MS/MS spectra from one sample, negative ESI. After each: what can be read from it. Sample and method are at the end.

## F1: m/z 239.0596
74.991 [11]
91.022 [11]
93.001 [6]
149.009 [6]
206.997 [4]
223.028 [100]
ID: Candidate ion formulas, none certain: C8H15O6S- 0.88. If right, neutral C8H16O6S, [M-H]-. Assuming C8H15O6S-: fragments: 223.028 C7H11O6S-, 149.009 C4H5O6-, 93.001 C2H5O2S-, 91.022 C3H7OS-, 74.991 C2H3OS-.

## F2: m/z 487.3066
413.307 [64] C27H41O3- (C2H2O3 lost)
423.291 [54] C28H39O3- (CH2O2 + H2O lost)
441.301 [100] C28H41O4- (CH2O2 lost)
ID: Ion formula C29H43O6-; adduct and structure open. (p = 1.00).

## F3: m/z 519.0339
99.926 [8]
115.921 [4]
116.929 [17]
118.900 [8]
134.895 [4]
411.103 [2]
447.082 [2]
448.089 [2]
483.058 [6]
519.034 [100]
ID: Reads as inorganic or metal-containing ion. (p = 0.80).

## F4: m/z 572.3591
433.296 [25] C26H41O5-
434.299 [7]
461.328 [5] C28H45O5-
473.327 [10] C29H45O5- (C4H5NO2 lost)
474.331 [3]
477.322 [3] C28H45O6- (C5H5NO lost)
572.359 [100] C33H50NO7- precursor
ID: Ion C33H50NO7-, likely [M-H]- of C33H51NO7; structure open. This scan alone may not settle the call. (p = 0.91).

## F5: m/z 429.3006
137.061 [100] C8H9O2-
291.233 [92] C19H31O2-
429.301 [86] C27H41O4- precursor
ID: Ion formula C27H41O4-; adduct and structure open. (p = 1.00).

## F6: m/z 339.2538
183.012 [45]
216.010 [12]
295.264 [74] C19H35O2- (CO2 lost)
339.254 [100] C20H35O4- precursor
ID: Ion C20H35O4-, likely [M-H]- of C20H36O4; structure open. (p = 0.74).

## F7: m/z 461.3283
59.014 [8] C2H3O2-
401.307 [17] C26H41O3- (C2H4O2 lost)
461.329 [100] C28H45O5- precursor
ID: Best ion formula, uncertain: C28H45O5-. (p = 0.84).

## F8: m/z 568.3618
78.959 [32] O3P-
283.264 [77] C18H35O2-
508.341 [100] C25H51NO7P- (C2H4O2 lost)
ID: [M+HCOO]- of LPC 18:0, C26H54NO7P. (p = 0.95).

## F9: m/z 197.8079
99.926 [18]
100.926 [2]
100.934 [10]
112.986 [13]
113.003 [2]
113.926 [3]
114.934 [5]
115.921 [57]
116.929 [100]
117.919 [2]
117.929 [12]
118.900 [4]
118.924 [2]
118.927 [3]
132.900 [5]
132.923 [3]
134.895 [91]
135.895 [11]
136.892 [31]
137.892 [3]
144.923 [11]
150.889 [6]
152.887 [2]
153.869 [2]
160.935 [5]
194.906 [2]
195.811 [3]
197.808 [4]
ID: Reads as inorganic or metal-containing ion. (p = 0.80).

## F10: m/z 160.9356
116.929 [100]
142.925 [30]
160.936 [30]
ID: Reads as inorganic or metal-containing ion. (p = 0.80).

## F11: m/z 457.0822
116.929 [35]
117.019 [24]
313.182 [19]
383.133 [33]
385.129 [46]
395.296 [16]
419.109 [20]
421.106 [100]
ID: Neutral losses: HCl to 421.106. Low-mass fragments fit 117.019 C4H5O4-.

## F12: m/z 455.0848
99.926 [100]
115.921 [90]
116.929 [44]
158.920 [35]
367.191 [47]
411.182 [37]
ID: Reads as inorganic or metal-containing ion. (p = 0.80).

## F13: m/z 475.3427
443.317 [87] C28H43O4- (CH4O lost)
444.321 [29]
447.312 [26] C27H43O5- (C2H4 lost)
475.343 [100] C29H47O5- precursor
ID: Ion C29H47O5-, likely [M-H]- of C29H48O5; structure open. (p = 0.79).

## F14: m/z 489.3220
307.228 [100] C19H31O3-
308.231 [21]
489.322 [41] C29H45O6- precursor
ID: Best ion formula, uncertain: C29H45O6-. (p = 0.54).

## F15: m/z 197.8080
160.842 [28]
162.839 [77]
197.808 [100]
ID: Reads as inorganic or metal-containing ion. This scan alone may not settle the call. (p = 0.77).

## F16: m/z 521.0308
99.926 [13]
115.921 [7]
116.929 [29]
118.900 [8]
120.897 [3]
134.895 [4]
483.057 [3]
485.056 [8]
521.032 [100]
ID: Reads as inorganic or metal-containing ion. (p = 0.80).

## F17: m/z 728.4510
341.270 [13] C20H37O4-
500.359 [11] C27H50NO7-
728.451 [100] C38H67NO10P- precursor
ID: A weak lead: PC 30:4;O2, C38H68NO10P, [M-H]-. This scan alone may not settle the call. (p = 0.53).

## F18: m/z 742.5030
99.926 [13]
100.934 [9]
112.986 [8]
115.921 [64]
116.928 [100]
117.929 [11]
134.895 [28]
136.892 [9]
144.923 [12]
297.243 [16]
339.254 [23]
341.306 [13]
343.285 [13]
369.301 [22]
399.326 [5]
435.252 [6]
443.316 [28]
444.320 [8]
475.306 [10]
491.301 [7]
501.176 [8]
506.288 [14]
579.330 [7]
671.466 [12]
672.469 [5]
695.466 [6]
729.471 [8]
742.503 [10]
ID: Best ion formula, uncertain: C40H73NO9P-. This scan alone may not settle the call. Much of the strong signal is not assigned to this ion.

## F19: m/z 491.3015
71.050 [100] C4H7O-
127.077 [64] C7H11O2-
275.238 [90] C19H31O-
319.228 [40] C20H31O3-
491.299 [58] C28H43O7- precursor
ID: Best ion formula, uncertain: C28H43O7-. (p = 0.58).
